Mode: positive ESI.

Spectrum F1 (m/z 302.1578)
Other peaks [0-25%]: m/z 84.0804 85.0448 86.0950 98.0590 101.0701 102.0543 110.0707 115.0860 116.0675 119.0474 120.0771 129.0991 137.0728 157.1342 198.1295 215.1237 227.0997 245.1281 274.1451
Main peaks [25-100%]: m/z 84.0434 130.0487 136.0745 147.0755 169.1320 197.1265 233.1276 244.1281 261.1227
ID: By mass alone: 115.0860 C5H11N2O+, 102.0543 C4H8NO2+, 101.0701 C4H9N2O+, 86.0950 C5H12N+, 84.0804 C5H10N+. No formula scored well. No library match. Elutes at 2.3 min.

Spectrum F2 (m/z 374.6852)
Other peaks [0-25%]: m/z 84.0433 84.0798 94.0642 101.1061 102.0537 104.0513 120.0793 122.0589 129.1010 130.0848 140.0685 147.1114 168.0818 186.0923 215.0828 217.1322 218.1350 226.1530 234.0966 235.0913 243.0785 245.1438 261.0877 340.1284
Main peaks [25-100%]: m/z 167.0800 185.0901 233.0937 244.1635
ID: By mass alone: 147.1114 C6H15N2O2+, 102.0537 C4H8NO2+, 84.0798 C5H10N+. No formula scored well. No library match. Elutes at 2.4 min.

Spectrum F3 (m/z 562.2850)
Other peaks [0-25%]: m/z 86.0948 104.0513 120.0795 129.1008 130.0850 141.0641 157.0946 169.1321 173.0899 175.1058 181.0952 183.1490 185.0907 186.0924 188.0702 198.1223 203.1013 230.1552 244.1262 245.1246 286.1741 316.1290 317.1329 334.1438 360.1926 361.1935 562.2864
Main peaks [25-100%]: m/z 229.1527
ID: Ion C24H44N5O8S+, likely [M+H]+ of C24H43N5O8S; structure open. Elutes at 2.5 min.
Peak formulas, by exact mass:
  104.0513: C4H10NS+
  130.0850: C6H12NO2+
  185.0907: C8H13N2O3+
  203.1013: C8H15N2O4+
  562.2864: C24H44N5O8S+ (precursor)

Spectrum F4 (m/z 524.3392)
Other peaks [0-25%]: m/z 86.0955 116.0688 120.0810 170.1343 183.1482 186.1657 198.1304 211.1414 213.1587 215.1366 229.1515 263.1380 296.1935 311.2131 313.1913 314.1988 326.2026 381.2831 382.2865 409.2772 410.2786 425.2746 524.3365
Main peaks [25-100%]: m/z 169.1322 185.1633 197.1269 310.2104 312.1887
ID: Ion C26H46N5O6+, likely [M+H]+ of C26H45N5O6; structure open. A better scan would help confirm this. Elutes at 2.6 min.
Structure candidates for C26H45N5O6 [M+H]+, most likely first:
  0.43 CC(C)CC(NC(=O)C(N)C(C)C)C(=O)N1CCCC1C(=O)NC(C(=O)N1CCCC1C(=O)O)C(C)C
  0.57 none of these
Peak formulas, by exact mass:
  86.0955: C5H12N+
  169.1322: C9H17N2O+
  185.1633: C10H21N2O+
  197.1269: C10H17N2O2+
  213.1587: C11H21N2O2+
  381.2831: C20H37N4O3+
  409.2772: C21H37N4O4+
  425.2746: C21H37N4O5+

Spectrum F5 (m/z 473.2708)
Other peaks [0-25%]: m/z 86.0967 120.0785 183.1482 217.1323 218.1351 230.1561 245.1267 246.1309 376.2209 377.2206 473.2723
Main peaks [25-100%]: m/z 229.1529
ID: Ion C25H37N4O5+, likely [M+H]+ of C25H36N4O5; structure open. A better scan would help confirm this. Elutes at 2.7 min.
Structure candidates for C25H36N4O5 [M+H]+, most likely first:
  0.14 CCC(C)C(NC(=O)C1CCCN1C(=O)C(Cc1ccccc1)NC(=O)C1CCCN1)C(=O)O (in silico)
  0.86 none of these
Peak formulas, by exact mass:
  217.1323: C13H17N2O+
  229.1529: C11H21N2O3+
  245.1267: C14H17N2O2+
  376.2209: C20H30N3O4+
  473.2723: C25H37N4O5+ (precursor)

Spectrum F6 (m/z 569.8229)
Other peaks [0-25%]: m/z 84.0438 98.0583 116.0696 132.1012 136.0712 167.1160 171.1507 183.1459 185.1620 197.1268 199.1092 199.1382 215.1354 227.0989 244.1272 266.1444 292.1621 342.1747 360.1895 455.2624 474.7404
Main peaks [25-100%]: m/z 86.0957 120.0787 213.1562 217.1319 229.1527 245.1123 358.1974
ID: By mass alone: 116.0696 C5H10NO2+, 86.0957 C5H12N+. Often a marker: 86.0957 (leucine or isoleucine immonium); isomers are possible. No formula scored well. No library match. Elutes at 2.9 min.

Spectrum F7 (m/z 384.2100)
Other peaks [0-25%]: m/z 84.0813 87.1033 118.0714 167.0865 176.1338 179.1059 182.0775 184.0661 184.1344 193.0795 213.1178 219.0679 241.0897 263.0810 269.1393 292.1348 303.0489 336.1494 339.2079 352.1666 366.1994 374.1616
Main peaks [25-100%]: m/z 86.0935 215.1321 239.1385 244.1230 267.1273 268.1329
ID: Losses from the precursor: H2O to 366.1994. By mass alone: 84.0813 C5H10N+. No formula scored well. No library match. Elutes at 2.9 min.

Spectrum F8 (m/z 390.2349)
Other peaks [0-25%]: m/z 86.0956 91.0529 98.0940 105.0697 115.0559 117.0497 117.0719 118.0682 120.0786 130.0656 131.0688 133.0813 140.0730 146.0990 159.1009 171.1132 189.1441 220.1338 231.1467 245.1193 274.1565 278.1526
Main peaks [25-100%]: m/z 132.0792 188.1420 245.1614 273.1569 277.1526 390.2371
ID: Best ion formula, uncertain: C21H32N3O4+. Elutes at 3.1 min.
Peak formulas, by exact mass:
  86.0956: C5H12N+
  105.0697: C8H9+
  132.0792: C9H10N+
  188.1420: C13H18N+
  231.1467: C14H19N2O+
  273.1569: C16H21N2O2+
  277.1526: C15H21N2O3+
  278.1526: C19H20NO+
  390.2371: C21H32N3O4+ (precursor)

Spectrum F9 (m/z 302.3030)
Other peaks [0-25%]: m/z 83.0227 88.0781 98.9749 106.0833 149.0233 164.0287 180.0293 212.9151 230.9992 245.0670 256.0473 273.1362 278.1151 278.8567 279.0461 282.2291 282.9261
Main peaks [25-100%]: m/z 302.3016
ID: Best ion formula, uncertain: C18H40NO2+. A better scan would help confirm this. Elutes at 4.0 min.

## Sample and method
Species named by the depositors: Escherichia coli
Acquired on: maXis 4G
Preparation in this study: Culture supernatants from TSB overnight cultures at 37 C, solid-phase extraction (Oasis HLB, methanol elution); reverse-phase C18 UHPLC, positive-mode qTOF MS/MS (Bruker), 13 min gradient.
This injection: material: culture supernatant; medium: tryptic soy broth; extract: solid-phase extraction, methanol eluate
Dataset: AMG Bloom Attack
Tags: bacteria, cultures, bloom
